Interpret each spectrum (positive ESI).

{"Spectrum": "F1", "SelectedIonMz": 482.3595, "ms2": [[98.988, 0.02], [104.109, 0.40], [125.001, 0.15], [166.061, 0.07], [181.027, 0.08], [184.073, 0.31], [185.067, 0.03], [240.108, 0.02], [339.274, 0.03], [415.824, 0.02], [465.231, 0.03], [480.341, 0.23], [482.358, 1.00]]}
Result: Probably LPC O-16:0, C24H52NO6P, as [M+H]+. RT = 571 s

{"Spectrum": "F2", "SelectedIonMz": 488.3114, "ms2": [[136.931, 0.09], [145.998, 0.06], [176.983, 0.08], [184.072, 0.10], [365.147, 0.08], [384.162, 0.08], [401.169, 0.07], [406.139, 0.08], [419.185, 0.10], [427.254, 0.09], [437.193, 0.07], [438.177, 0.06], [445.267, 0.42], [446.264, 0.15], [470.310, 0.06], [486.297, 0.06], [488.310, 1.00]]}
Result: Best ion formula, uncertain: C23H48NNaO6P+. RT = 621 s.
Fragment ions: 145.998 = C2H6NNaO3P+; 427.254 = C21H41NaO5P+ (loss of C2H7NO); 445.267 = C21H43NaO6P+ (loss of C2H5N); 446.264 = C20H42NNaO6P+ (loss of C3H6); 488.310 = C23H48NNaO6P+ precursor

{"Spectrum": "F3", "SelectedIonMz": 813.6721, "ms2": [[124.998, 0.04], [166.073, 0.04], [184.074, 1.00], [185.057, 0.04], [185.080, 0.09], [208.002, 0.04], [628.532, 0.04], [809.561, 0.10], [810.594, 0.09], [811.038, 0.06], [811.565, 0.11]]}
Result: Likely formula C47H93N2O6P ([M+H]+, ion C47H94N2O6P+). Likely class: Sphingolipids. This scan alone may not settle the call. RT = 647 s.
Fragment ions: 124.998 = C4HN2O3+

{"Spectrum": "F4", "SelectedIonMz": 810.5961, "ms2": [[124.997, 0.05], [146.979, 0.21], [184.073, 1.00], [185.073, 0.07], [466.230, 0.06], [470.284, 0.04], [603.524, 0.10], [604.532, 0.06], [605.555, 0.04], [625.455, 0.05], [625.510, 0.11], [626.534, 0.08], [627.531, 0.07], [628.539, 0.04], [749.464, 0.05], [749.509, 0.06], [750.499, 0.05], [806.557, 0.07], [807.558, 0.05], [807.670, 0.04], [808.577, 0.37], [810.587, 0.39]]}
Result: Likely formula C46H84NO8P ([M+H]+, ion C46H85NO8P+). Likely class: Glycerophospholipids. RT = 671 s.
Fragment ions: 470.284 = C21H45NO8P+; 604.532 = C38H70NO4+; 605.555 = C39H73O4+; 625.455 = C36H66O6P+

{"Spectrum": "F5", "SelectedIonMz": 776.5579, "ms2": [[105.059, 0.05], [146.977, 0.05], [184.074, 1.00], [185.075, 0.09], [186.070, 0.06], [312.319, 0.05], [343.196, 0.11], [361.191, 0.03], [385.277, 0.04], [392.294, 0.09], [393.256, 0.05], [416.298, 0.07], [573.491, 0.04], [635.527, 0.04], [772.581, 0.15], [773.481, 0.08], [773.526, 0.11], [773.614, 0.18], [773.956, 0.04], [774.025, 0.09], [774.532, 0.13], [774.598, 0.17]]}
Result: Best ion formula, uncertain: C45H79NO7P+. RT = 681 s

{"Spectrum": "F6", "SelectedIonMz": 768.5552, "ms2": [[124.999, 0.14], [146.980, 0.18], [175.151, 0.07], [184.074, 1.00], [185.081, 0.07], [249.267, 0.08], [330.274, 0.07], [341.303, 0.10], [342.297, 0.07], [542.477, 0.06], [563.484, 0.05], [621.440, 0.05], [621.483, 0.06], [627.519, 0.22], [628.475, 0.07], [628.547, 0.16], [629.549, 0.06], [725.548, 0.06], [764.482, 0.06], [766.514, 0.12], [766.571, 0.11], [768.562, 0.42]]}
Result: Best ion formula, uncertain: C43H79NO8P+. RT = 685 s.
Fragment ions: 124.999 = C2H6O4P+; 185.081 = C9H13O4+; 341.303 = C21H41O3+; 342.297 = C20H40NO3+; 542.477 = C32H64NO5+; 725.548 = C42H78O7P+ (loss of HNCO); 768.562 = C43H79NO8P+ precursor

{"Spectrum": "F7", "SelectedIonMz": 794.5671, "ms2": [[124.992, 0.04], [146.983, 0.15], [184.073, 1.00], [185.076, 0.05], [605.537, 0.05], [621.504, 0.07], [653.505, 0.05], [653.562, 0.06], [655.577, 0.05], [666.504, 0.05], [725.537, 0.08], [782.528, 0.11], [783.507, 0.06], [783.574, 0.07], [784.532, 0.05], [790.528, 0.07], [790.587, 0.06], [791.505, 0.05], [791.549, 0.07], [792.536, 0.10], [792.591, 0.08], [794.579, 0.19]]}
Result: Likely formula C45H80NO8P ([M+H]+, ion C45H81NO8P+). Likely class: Glycerophospholipids. RT = 695 s.
Fragment ions: 146.983 = C4H4O4P+; 653.562 = C40H78O4P+

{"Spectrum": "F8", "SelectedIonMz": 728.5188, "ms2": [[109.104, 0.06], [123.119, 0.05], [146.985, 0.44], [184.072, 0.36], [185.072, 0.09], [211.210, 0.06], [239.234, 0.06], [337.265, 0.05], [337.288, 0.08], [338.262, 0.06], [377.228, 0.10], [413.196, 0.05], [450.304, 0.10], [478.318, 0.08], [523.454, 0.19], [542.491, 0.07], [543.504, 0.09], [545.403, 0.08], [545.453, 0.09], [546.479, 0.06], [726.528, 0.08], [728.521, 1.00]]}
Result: Best ion formula, uncertain: C38H76NNaO8P+. Likely class: Glycerophospholipids. RT = 713 s.
Fragment ions: 123.119 = C9H15+; 146.985 = C4H4O4P+; 239.234 = C16H31O+; 728.521 = C38H76NNaO8P+ precursor

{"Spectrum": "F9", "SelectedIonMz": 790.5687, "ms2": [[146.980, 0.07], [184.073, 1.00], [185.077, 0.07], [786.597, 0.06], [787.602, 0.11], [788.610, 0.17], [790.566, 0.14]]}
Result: Best ion formula, uncertain: C44H82NNaO7P+. Likely class: Glycerophospholipids. RT = 718 s

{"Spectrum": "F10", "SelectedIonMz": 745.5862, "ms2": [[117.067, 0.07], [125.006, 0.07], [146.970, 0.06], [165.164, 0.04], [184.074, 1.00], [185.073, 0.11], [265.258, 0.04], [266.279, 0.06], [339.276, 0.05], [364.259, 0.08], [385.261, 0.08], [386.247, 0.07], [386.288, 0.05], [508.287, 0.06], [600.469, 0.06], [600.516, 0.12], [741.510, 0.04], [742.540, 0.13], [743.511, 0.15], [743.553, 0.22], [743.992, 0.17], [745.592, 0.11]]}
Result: A weak lead: SM 36:2;O3, C41H81N2O7P, [M+H]+. RT = 730 s.
Fragment ions: 117.067 = C4H9N2O2+; 165.164 = C12H21+; 745.592 = C41H82N2O7P+ precursor

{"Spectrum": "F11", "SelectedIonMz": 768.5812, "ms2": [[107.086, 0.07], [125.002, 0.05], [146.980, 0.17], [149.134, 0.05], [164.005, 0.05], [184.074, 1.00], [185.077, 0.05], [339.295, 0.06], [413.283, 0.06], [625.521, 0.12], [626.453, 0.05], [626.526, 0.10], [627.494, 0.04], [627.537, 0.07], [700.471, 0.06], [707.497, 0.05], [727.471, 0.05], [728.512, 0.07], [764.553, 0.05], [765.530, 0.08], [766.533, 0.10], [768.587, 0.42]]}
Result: Best ion formula, uncertain: C44H83NO7P+. RT = 734 s.
Fragment ions: 107.086 = C8H11+; 626.453 = C35H65NO6P+; 626.526 = C37H73NO4P+; 627.537 = C41H71O4+; 768.587 = C44H83NO7P+ precursor

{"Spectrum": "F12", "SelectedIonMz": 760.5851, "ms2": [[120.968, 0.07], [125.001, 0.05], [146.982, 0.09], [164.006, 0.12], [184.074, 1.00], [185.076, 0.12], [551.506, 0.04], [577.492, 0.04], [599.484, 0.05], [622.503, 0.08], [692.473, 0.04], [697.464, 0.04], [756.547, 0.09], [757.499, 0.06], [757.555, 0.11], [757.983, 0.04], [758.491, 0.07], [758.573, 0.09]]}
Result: Probably PC 34:1, C42H82NO8P, as [M+H]+. RT = 735 s.
Fragment ions: 120.968 = C2H2O4P+; 125.001 = C2H6O4P+

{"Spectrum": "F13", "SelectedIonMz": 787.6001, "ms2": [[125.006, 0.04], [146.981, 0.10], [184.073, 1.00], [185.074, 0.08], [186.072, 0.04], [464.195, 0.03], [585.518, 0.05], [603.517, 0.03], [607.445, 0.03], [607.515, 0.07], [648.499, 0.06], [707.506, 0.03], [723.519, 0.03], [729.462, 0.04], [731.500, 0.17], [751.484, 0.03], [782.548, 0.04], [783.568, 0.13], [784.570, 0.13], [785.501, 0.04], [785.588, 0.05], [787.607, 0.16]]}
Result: Best ion formula, uncertain: C43H84N2O8P+. RT = 739 s.
Fragment ions: 648.499 = C35H71NO7P+

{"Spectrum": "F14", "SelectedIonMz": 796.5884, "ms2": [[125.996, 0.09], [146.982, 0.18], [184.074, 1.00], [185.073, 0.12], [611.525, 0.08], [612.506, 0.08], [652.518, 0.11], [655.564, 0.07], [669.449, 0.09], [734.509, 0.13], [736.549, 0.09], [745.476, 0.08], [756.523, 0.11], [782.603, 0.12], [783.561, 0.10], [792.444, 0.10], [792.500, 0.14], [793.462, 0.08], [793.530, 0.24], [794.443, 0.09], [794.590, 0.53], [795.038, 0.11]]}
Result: Best ion formula, uncertain: C45H83NO8P+. RT = 739 s.
Fragment ions: 125.996 = CH5NO4P+; 146.982 = C4H4O4P+; 655.564 = C43H75O4+; 669.449 = C37H66O8P+; 734.509 = C42H73NO7P+ (loss of C3H10O)

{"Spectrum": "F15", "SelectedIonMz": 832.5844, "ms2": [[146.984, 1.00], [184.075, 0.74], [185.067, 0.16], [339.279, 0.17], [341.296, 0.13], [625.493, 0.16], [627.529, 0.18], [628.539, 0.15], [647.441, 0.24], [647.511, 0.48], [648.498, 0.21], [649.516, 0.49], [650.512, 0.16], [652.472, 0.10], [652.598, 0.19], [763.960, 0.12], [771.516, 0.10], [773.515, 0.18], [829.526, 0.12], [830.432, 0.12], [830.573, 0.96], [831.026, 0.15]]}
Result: Likely formula C48H82NO8P ([M+H]+, ion C48H83NO8P+). Likely class: Glycerophospholipids. RT = 740 s.
Fragment ions: 146.984 = C4H4O4P+; 625.493 = C37H70O5P+; 647.441 = C38H64O6P+; 773.515 = C45H74O8P+ (loss of C3H9N)

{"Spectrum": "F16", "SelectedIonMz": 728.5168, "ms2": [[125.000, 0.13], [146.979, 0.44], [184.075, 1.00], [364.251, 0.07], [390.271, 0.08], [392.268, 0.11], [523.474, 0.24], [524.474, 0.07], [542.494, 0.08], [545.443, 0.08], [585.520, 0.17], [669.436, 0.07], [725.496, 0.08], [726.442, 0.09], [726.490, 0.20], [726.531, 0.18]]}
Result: Best ion formula, uncertain: C38H76NNaO8P+. Likely class: Glycerophospholipids. RT = 759 s.
Fragment ions: 364.251 = C21H34NO4+; 390.271 = C18H42NNaO4P+

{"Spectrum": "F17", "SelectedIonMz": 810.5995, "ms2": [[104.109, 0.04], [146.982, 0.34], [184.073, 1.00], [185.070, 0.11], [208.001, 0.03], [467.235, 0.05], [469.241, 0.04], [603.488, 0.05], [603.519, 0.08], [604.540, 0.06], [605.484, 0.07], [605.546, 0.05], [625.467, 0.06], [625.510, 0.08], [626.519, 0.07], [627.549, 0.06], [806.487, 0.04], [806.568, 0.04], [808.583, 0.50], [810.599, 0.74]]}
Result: Likely formula C46H84NO8P ([M+H]+, ion C46H85NO8P+). Likely class: Glycerophospholipids. RT = 765 s.
Fragment ions: 104.109 = C5H14NO+; 604.540 = C35H75NO4P+; 810.599 = C46H85NO8P+ precursor

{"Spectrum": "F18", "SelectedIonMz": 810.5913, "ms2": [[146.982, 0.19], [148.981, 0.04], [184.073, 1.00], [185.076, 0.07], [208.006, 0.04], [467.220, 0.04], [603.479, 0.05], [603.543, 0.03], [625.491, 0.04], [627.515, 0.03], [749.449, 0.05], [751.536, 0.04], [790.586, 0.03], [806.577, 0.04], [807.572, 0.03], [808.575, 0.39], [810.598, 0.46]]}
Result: Likely formula C46H84NO8P ([M+H]+, ion C46H85NO8P+). Likely class: Glycerophospholipids. This scan alone may not settle the call. RT = 766 s.
Fragment ions: 146.982 = C4H4O4P+; 625.491 = C37H70O5P+; 810.598 = C46H85NO8P+ precursor

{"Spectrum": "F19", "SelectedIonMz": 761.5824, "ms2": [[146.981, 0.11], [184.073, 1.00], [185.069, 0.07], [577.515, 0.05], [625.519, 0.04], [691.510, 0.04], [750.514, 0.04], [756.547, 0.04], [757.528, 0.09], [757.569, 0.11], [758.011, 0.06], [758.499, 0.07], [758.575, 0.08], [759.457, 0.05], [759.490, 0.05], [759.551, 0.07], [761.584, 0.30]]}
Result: Best ion formula, uncertain: C42H83NO8P+. What was isolated is the M+1 isotope of that ion. RT = 770 s

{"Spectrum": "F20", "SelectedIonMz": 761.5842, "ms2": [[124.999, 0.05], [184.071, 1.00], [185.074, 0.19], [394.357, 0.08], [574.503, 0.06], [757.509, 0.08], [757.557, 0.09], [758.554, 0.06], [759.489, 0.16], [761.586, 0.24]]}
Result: Best ion formula, uncertain: C42H83NO8P+. What was isolated is the M+1 isotope of that ion. RT = 824 s

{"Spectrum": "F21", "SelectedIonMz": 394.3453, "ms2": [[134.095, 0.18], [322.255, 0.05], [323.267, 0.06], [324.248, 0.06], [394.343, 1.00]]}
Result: [M+H]+ of C28H43N, probably DODPA, CC(C)(C)CC(C)(C)c1ccc(Nc2ccc(C(C)(C)CC(C)(C)C)cc2)cc1. Likely class: Benzene and substituted derivatives. RT = 827 s.
Fragment ions: 134.095 = C9H12N+; 322.255 = C23H32N+ (piece *C(C)(C)c1ccc(Nc2ccc(C(C)(C)CC(C)(C)C)cc2)cc1); 394.343 = C28H44N+ precursor
Chance of each structure for C28H43N [M+H]+: 77% DODPA, CC(C)(C)CC(C)(C)c1ccc(Nc2ccc(C(C)(C)CC(C)(C)C)cc2)cc1; 23% not listed

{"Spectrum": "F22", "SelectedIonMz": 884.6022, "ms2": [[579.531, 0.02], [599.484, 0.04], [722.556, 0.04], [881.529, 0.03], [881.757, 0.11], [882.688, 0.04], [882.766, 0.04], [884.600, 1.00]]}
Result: The ion is C46H87NNaO13+. Another ion of the same compound would help confirm this. RT = 835 s

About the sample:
Organism listed for the study: Mus musculus
MS platform: maXis 4G
Clinical group: diseased lung
Material: lung tissue
Study: Subset of metabolome from diseased human lung for protocol example
Tags: diseased human lung metabolome
Repository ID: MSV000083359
